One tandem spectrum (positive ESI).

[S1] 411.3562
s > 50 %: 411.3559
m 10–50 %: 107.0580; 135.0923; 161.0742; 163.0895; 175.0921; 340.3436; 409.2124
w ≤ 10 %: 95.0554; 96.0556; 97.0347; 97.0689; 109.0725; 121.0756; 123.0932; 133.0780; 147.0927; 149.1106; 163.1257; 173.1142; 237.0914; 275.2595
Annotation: By mass alone: 121.0756 C7H9N2+, 96.0556 C4H6N3+. No formula scored well. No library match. It comes off at 474 s.

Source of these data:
Sample origin: Trachymyrmex septentrionalis and its fungal garden
MS platform: impact HD
Study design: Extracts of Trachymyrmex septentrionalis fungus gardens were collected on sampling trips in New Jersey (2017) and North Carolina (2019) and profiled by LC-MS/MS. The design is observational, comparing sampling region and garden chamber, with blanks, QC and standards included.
Latitude and longitude as deposited: 39.78 N, 74.63 W
Extract: dichloromethane:methanol 2:1
Material: fungus garden
Study: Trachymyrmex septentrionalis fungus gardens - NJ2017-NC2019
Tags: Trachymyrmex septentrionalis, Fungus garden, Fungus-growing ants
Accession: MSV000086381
